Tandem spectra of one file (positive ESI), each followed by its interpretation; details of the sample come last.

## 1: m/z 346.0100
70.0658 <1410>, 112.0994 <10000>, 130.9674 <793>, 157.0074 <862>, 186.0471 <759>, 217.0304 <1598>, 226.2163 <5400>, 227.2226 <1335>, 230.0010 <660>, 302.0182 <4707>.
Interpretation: Low-mass fragments fit 70.0658 C4H8N+. It comes off at 244 s.

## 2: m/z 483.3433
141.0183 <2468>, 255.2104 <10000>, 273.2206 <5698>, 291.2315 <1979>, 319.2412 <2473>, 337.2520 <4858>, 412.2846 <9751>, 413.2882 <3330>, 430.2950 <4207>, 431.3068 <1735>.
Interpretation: Tentative composition C26H47N2O6+. Estimated probability 0.58. It comes off at 231 s.

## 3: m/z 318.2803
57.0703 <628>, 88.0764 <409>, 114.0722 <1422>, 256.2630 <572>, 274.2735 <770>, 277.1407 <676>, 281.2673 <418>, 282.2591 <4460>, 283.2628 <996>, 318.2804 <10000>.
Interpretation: Neutral losses: 2 H2O to 282.2591. Low-mass fragments fit 88.0764 C4H10NO+, 57.0703 C4H9+. It comes off at 247 s.

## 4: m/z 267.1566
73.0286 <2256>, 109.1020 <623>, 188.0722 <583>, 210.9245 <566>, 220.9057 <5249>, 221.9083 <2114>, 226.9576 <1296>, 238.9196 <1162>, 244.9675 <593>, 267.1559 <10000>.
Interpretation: Tentative composition C13H24NaO4+. Another ion of the same compound would help confirm this. It comes off at 244 s.

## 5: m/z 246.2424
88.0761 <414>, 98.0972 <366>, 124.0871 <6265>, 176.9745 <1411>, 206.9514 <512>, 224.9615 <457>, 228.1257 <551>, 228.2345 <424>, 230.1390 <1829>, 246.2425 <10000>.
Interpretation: Tentative composition C14H32NO2+. This scan alone may not settle the call. It comes off at 227 s.

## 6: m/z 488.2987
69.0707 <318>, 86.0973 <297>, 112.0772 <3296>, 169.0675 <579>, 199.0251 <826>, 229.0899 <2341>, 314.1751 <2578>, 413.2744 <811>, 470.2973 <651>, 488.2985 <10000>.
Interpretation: Tentative composition C26H43NNaO6+. This scan alone may not settle the call. It comes off at 232 s.

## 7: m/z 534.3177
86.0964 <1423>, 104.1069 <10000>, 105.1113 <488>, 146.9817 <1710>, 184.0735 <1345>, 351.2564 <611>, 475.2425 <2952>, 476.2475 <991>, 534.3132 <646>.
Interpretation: Peaks explained: 475.2425 C21H41NaO8P+, 104.1069 C5H14NO+. A weak lead: LPC 16:0;O, C24H50NO8P, [M+Na]+. Estimated probability 0.97. It comes off at 245 s.

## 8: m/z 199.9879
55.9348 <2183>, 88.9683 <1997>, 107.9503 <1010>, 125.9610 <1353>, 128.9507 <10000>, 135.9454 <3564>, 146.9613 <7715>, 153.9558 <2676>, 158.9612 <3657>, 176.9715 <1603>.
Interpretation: Reads as inorganic or metal-containing ion. Estimated probability 0.80. It comes off at 244 s.

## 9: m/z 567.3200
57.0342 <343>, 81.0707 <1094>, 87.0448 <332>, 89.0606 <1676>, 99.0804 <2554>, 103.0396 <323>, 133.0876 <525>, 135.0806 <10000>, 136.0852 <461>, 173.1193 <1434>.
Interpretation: Low-mass fragments fit 135.0806 C9H11O+, 89.0606 C4H9O2+, 81.0707 C6H9+. Commonly read as 89.0606 (polyethylene glycol unit), though other structures fit. It comes off at 230 s.

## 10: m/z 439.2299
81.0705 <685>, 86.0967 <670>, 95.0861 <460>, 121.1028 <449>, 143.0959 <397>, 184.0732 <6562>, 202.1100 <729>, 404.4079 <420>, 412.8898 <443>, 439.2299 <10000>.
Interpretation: Low-mass fragments fit 95.0861 C7H11+, 86.0967 C5H12N+, 81.0705 C6H9+. It comes off at 254 s.

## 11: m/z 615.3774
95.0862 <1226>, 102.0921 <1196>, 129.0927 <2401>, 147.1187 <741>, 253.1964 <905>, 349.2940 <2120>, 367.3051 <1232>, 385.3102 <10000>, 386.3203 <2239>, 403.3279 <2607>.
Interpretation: Ion C32H55O11+, likely [M+H]+ of C32H54O11; structure open. Likely class: Steroids and steroid derivatives. This scan alone may not settle the call. Estimated probability 0.81. It comes off at 228 s.

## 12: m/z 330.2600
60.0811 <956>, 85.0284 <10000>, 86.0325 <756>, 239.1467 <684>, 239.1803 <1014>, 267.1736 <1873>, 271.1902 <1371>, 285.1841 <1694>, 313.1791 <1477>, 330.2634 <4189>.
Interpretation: Low-mass fragments fit 85.0284 C4H5O2+, 60.0811 C3H10N+. Commonly read as 85.0284 (the acylcarnitine marker), though other structures fit. It comes off at 240 s.

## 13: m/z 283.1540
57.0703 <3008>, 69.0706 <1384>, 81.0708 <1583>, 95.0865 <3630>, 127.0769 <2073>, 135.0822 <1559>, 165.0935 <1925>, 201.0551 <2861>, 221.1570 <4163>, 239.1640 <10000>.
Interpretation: Tentative composition C15H23O5+. Estimated probability 0.87. It comes off at 228 s.

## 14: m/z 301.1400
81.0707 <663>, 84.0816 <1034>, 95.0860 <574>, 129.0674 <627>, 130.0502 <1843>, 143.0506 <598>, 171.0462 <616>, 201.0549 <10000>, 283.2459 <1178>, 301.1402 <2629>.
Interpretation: Tentative composition C13H21N2O6+. This spectrum alone may not be enough to confirm it. Estimated probability 0.67. It comes off at 230 s.

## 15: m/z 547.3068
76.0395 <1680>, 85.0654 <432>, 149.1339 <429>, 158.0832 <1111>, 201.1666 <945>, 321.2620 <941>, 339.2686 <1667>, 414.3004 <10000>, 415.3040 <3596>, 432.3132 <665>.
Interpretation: Ion formula C26H47N2O8S+; adduct and structure open. It comes off at 234 s.

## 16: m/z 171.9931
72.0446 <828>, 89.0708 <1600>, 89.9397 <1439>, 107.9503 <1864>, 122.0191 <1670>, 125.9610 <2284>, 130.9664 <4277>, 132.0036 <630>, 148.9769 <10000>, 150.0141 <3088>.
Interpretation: Reads as inorganic or metal-containing ion. Estimated probability 0.80. It comes off at 246 s.

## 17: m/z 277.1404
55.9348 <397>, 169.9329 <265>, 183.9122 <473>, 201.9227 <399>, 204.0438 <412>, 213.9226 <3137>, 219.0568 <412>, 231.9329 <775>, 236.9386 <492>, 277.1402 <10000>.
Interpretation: Tentative composition C14H22NaO4+. Another ion of the same compound would help confirm this. It comes off at 243 s.

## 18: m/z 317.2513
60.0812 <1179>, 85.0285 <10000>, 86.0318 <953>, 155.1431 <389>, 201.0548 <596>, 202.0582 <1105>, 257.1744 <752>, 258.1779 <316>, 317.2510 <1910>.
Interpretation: Ion formula C17H34NO4+; adduct and structure open. What was isolated is the M+1 isotope of that ion. Estimated probability 0.91. It comes off at 229 s.

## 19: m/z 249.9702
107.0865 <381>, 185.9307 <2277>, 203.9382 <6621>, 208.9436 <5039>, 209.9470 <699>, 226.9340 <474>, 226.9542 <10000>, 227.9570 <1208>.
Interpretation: Reads as inorganic or metal-containing ion. Estimated probability 0.80. It comes off at 254 s.

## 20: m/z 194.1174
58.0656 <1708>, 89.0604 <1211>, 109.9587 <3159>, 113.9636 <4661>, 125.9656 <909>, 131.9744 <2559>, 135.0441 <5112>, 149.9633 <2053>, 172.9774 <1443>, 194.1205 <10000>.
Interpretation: Neutral losses: C3H9N to 135.0441. Low-mass fragments fit 89.0604 C4H9O2+, 58.0656 C3H8N+. Commonly read as 89.0604 (polyethylene glycol unit), though other structures fit. It comes off at 247 s.

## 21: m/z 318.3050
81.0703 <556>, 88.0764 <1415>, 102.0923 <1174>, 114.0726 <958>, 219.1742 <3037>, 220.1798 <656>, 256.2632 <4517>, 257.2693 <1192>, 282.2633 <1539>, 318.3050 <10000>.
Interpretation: Low-mass fragments fit 88.0764 C4H10NO+, 81.0703 C6H9+. It comes off at 250 s.

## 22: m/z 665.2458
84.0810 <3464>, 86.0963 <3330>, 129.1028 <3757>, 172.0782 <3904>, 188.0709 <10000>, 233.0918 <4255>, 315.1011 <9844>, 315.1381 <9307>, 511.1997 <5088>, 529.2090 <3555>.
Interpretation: Low-mass fragments fit 129.1028 C6H13N2O+, 86.0963 C5H12N+, 84.0810 C5H10N+. Commonly read as 84.0810 (lysine or pipecolate immonium), though other structures fit. It comes off at 234 s.

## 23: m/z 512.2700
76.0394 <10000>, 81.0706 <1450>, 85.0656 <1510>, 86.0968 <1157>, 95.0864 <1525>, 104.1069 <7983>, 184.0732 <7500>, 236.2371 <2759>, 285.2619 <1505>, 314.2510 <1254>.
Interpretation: Low-mass fragments fit 104.1069 C5H14NO+, 95.0864 C7H11+, 76.0394 C2H6NO2+. Commonly read as 104.1069 (choline), though other structures fit. It comes off at 250 s.

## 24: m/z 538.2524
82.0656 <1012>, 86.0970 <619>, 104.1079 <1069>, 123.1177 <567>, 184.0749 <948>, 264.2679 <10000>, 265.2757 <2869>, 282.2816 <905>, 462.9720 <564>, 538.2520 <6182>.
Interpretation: Low-mass fragments fit 104.1079 C5H14NO+, 86.0970 C5H12N+, 82.0656 C5H8N+. It comes off at 244 s.

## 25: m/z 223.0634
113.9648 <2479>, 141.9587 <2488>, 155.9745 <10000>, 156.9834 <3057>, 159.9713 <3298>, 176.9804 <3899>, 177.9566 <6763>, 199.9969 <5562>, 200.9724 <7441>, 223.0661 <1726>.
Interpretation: Reads as inorganic or metal-containing ion. This scan alone may not settle the call. Estimated probability 0.78. It comes off at 239 s.

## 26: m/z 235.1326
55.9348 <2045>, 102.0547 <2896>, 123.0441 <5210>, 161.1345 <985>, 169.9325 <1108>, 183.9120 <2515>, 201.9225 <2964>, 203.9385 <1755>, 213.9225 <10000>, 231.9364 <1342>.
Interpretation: Tentative composition C14H19O3+. Another ion of the same compound would help confirm this. Much of the strong signal is not assigned to this ion. It comes off at 251 s.

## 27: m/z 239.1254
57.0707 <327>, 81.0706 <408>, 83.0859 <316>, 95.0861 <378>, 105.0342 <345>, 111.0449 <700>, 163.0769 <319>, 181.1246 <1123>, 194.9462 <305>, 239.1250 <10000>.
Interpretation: Ion formula C11H20NaO4+; adduct and structure open. Another ion of the same compound would help confirm this. It comes off at 232 s.

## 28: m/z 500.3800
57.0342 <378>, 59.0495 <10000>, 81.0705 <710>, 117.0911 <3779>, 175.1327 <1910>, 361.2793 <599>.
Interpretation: Likely PPG (8), CC(O)COC(C)COC(C)COC(C)COC(C)COC(C)COC(C)COC(C)CO (C24H50O9, [M+NH4]+). Likely class: Organooxygen compounds. Estimated probability 0.71. It comes off at 239 s.
Ranked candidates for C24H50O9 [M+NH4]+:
71% PPG (8), CC(O)COC(C)COC(C)COC(C)COC(C)COC(C)COC(C)COC(C)CO
6% CC(O)COC(C)COC(C)COC(C)COCC(C)OCC(C)OCC(C)OCC(C)O
23% other

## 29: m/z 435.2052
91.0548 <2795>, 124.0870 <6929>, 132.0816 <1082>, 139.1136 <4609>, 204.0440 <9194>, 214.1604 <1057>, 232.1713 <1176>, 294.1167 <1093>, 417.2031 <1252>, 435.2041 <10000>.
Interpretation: Low-mass fragments fit 132.0816 C9H10N+, 91.0548 C7H7+. Commonly read as 91.0548 (benzyl or tropylium), though other structures fit. It comes off at 245 s.

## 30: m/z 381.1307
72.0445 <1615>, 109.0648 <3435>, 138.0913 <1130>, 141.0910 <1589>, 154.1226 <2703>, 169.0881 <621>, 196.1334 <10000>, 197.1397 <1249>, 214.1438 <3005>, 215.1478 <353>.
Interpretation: Fragment formulas: 214.1438 C11H20NO3+, 196.1334 C11H18NO2+, 154.1226 C9H16NO+, 141.0910 C8H13O2+, 109.0648 C7H9O+, 72.0445 C3H6NO+. Tentative composition C18H25N2O3S2+. Estimated probability 0.66. It comes off at 247 s.

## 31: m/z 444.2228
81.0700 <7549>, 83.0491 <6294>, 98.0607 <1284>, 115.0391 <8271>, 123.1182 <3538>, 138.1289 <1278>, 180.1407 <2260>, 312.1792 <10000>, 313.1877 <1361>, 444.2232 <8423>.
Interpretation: Neutral losses: C5H8O4 to 312.1792. Low-mass fragments fit 115.0391 C5H7O3+, 98.0607 C5H8NO+, 81.0700 C6H9+. It comes off at 242 s.

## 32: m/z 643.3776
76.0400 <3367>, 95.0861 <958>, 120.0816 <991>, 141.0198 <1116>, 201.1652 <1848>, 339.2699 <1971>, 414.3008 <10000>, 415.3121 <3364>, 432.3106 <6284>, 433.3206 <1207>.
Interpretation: Tentative composition C32H55N2O11+. Estimated probability 0.54. It comes off at 233 s.
Ranked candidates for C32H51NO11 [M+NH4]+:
20% Glycochenodeoxycholic acid 3-glucuronide, CC(CCC(=O)NCC(=O)O)C1CCC2C3C(O)CC4CC(OC5OC(C(=O)O)C(O)C(O)C5O)CCC4(C)C3CCC12C
80% other

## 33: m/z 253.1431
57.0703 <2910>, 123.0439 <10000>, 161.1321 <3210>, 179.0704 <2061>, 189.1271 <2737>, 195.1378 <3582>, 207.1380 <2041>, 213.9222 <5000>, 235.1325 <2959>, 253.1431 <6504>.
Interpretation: Tentative composition C14H21O4+. This spectrum alone may not be enough to confirm it. Estimated probability 0.51. It comes off at 251 s.

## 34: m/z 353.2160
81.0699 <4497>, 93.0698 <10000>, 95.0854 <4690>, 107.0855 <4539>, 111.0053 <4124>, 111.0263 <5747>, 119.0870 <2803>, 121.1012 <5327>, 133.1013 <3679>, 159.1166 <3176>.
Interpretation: Low-mass fragments fit 121.1012 C9H13+, 95.0854 C7H11+, 93.0698 C7H9+. It comes off at 245 s.

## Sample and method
Species: Homo sapiens
Acquired on: Q Exactive
Preparation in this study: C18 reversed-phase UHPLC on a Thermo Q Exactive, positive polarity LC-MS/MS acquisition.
Method: C18 RP-UHPLC, positive mode, Q Exactive
Material: blood plasma
Dataset: ONR HumanStudy
Accession: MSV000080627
